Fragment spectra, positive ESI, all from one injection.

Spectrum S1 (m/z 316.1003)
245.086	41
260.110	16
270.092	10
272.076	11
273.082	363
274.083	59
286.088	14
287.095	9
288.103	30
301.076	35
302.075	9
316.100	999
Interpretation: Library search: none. Tentative formulas, best first: C17H15FNO4+ (score 0.46, explains 79%). Elutes at 245 s.

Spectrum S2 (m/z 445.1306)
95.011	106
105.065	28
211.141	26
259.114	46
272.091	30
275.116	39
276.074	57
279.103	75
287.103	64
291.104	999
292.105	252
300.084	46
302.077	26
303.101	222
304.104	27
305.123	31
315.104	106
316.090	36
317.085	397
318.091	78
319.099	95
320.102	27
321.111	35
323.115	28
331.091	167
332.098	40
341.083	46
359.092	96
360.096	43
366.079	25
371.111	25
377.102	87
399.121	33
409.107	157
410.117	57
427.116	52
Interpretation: Tentative composition C24H22NaO7+. Another ion of the same compound would help confirm this. Confidence 0.62. Elutes at 254 s.
Assigned peaks: 95.011 C3H4NaO2+; 259.114 C19H15O+; 279.103 C18H15O3+; 291.104 C19H15O3+; 315.104 C21H15O3+; 319.099 C20H15O4+; 331.091 C19H16NaO4+; 341.083 C22H13O4+; 427.116 C24H20NaO6+ loss of H2O

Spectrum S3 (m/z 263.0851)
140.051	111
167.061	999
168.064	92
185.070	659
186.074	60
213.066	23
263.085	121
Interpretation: Tentatively furan-2-yl(9H-pyrido[3,4-b]indol-1-yl)methanone, O=C(c1ccco1)c1nccc2c1[nH]c1ccccc12 (C16H10N2O2, [M+H]+). Confidence 0.66. Elutes at 230 s.
Structure candidates for C16H10N2O2 [M+H]+, most likely first: furan-2-yl(9H-pyrido[3,4-b]indol-1-yl)methanone, O=C(c1ccco1)c1nccc2c1[nH]c1ccccc12: 0.66; furan-2-yl(pyrrolo[1,2-a]quinoxalin-4-yl)methanone, O=C(c1ccco1)c1nc2ccccc2n2cccc12: 0.03; something else: 0.31
Assigned peaks: 140.051 C10H6N+; 167.061 C11H7N2+ loss of C5H4O2

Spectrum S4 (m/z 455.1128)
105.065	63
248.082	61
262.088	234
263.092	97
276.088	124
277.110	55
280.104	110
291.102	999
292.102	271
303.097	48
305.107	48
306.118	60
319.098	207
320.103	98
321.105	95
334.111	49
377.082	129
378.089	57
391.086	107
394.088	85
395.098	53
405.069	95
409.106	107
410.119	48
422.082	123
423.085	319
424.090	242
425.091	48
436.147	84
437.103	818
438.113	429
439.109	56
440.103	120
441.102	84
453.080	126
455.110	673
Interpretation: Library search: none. Tentative formulas, best first: C19H23N2O9S+ (score 0.36, explains 93%). Neutral losses: H2O to 437.103, CH4O to 423.085, CH2O2 to 409.106. Elutes at 219 s.

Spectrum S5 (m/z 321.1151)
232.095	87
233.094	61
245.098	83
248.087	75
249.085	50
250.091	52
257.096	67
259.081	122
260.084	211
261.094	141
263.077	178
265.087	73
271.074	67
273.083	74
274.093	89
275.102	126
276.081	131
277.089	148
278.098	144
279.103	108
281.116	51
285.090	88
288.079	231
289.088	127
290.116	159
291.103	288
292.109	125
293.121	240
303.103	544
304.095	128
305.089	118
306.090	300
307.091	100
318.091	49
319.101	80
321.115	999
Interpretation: Tentative composition C20H17O4+. This scan alone may not settle the call. Confidence 0.74. Elutes at 222 s.
Assigned peaks: 233.094 C17H13O+ loss of C3H4O3; 245.098 C18H13O+ loss of C2H4O3; 257.096 C19H13O+ loss of CH2O2 + H2O; 265.087 C17H13O3+ loss of C3H4O; 271.074 C19H11O2+ loss of CH6O2; 277.089 C18H13O3+ loss of C2H4O; 279.103 C18H15O3+ loss of C2H2O; 285.090 C20H13O2+ loss of 2 H2O; 289.088 C19H13O3+ loss of CH4O; 291.103 C19H15O3+ loss of CH2O; 303.103 C20H15O3+ loss of H2O; 321.115 C20H17O4+ precursor

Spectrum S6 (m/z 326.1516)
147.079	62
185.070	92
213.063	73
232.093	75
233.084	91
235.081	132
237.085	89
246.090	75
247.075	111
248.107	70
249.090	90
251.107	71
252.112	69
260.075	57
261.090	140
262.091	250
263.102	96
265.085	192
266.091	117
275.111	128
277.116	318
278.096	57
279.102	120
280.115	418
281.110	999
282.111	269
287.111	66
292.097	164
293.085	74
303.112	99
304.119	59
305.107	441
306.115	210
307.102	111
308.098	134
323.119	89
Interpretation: Ion formula C18H20N3O3+; adduct and structure open. This scan alone may not settle the call. Much of the strong signal is not assigned to this ion. Elutes at 232 s.

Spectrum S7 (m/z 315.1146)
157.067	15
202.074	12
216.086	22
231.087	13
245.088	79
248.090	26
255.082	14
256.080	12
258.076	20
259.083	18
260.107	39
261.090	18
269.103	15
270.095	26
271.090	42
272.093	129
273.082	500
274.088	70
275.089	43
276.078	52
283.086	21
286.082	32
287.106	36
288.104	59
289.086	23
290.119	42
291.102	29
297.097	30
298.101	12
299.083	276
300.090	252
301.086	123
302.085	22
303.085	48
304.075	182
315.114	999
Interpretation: Tentative composition C20H15N2O2+. Elutes at 251 s.

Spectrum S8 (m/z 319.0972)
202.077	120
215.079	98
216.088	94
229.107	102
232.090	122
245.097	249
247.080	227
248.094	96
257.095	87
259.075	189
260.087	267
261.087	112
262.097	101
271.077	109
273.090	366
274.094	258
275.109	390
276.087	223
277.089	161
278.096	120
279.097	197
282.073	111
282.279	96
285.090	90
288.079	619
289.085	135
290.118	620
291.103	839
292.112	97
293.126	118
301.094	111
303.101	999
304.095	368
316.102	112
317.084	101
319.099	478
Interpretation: Tentative composition C20H15O4+. Elutes at 225 s.

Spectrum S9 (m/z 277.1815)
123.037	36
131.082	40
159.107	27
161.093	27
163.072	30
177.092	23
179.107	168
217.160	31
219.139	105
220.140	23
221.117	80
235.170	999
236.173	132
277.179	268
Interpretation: Likely formula C17H24O3 ([M+H]+, ion C17H25O3+). Confidence 0.71. Elutes at 263 s.
Structure candidates for C17H24O3 [M+H]+, most likely first: (3,6-ditert-butyl-2-formylphenyl) acetate, CC(=O)Oc1c(C(C)(C)C)ccc(C(C)(C)C)c1C=O: 0.09; (2,6-ditert-butyl-4-formylphenyl) acetate, CC(=O)Oc1c(C(C)(C)C)cc(C=O)cc1C(C)(C)C: 0.04; CC(=O)OC=C1C=C(C(C)(C)C)C(=O)C(C(C)(C)C)=C1: 0.03; something else: 0.84
Assigned peaks: 179.107 C11H15O2+ loss of C6H10O; 219.139 C14H19O2+ loss of C3H6O; 221.117 C13H17O3+ loss of C4H8; 235.170 C15H23O2+ loss of C2H2O; 277.179 C17H25O3+ precursor

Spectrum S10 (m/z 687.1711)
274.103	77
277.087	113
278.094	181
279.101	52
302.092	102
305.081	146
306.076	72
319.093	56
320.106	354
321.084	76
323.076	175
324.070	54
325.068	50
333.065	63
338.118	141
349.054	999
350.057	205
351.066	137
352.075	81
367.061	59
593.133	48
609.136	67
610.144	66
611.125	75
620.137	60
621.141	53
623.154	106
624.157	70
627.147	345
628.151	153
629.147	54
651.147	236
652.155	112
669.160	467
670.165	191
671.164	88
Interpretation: Likely formula C40H30O9S ([M+H]+, ion C40H31O9S+). Class: Angucyclines. Confidence 0.78. Elutes at 243 s.
Structure candidates for C40H30O9S [M+H]+, most likely first: Thioangucycline E, COc1cccc2c1C(=O)c1c(Sc3cc4c(c5c3C(O)c3c(OC)cccc3C5=O)C(=O)CC(C)(O)C4)cc3cc(C)cc(O)c3c1C2=O: 0.30; something else: 0.70
Assigned peaks: 279.101 C18H15O3+; 319.093 C20H15O4+; 333.065 C13H17O8S+; 593.133 C34H25O8S+ loss of C6H6O; 609.136 C38H25O6S+ loss of C2H6O3; 621.141 C39H25O6S+ loss of CH6O3; 623.154 C39H27O6S+ loss of CH2O2 + H2O; 627.147 C38H27O7S+ loss of C2H4O2; 651.147 C40H27O7S+ loss of 2 H2O; 669.160 C40H29O8S+ loss of H2O

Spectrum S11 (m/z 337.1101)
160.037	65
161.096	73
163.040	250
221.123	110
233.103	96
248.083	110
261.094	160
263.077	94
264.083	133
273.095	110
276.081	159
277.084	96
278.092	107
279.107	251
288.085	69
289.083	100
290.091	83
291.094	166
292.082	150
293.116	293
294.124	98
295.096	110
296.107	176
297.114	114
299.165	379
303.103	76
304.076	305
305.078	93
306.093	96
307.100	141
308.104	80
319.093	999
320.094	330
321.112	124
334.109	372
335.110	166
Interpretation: Likely formula C20H16O5 ([M+H]+, ion C20H17O5+). Confidence 0.80. Elutes at 258 s.
Assigned peaks: 163.040 C9H7O3+; 261.094 C18H13O2+ loss of C2H4O3; 277.084 C18H13O3+ loss of C2H4O2; 289.083 C19H13O3+ loss of CH4O2; 293.116 C19H17O3+ loss of CO2; 295.096 C18H15O4+ loss of C2H2O; 319.093 C20H15O4+ loss of H2O

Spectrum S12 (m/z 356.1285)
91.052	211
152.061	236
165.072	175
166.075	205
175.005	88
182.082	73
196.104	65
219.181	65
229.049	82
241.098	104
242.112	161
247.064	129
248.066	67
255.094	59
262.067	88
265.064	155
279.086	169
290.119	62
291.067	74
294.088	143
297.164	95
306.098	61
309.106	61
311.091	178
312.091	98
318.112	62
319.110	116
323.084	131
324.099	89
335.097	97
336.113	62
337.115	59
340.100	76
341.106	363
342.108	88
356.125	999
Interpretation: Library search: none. Tentative formulas, best first: C15H22N3O5S+ (score 0.42, explains 84%). Neutral losses: CH4O to 324.099, C3H9NO2 to 265.064. Elutes at 277 s.

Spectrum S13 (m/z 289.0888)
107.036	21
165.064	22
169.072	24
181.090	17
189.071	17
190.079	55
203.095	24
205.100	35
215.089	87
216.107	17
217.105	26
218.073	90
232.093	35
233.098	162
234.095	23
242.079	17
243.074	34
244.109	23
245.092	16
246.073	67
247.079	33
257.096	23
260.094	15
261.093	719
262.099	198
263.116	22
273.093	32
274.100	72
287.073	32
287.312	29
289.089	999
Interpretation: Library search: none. Tentative formulas, best first: C16H17O3S+ (score 0.16, explains 67%). Neutral losses: CO to 261.093, C2H2O3 to 215.089. Elutes at 231 s.

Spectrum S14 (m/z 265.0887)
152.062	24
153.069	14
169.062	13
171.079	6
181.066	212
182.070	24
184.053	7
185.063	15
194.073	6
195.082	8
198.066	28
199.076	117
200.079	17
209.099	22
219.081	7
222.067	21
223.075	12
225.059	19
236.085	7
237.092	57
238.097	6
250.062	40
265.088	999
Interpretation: Probably not a sample metabolite as such: calcium adduct ion, CaC11H17N2O3+. Confidence 0.69. Elutes at 242 s.

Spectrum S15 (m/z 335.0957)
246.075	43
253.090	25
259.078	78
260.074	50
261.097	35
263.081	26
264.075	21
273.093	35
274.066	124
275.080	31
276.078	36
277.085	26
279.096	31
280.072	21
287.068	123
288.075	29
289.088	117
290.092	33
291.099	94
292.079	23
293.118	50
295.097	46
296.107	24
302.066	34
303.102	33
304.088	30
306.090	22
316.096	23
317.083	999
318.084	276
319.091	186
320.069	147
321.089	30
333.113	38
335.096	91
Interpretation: Probably not a sample metabolite as such: iron adduct ion, FeC16H23O4+. Confidence 0.63. Elutes at 223 s.

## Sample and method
Sample origin: Streptomyces sp. QL37
Mass spectrometer: microTOF LC
Study design: Extracts of Streptomyces sp. QL37 wild type, lug gene mutants and strains with lug genes expressed from an ermE promoter were grown on MM and R5 media and analysed alongside media controls and a lugdunomycin standard. The design tests the role of lug genes in lugdunomycin production.
Preparation in this study: Culture extracts diluted 1:10 and analysed by microTOF LC-MS; media controls diluted 1:10 or 1:100.
Genotype: overexpression of SARP under ermE promoter
Medium: R5 medium
Data set: Streptomyces species QL37 standards
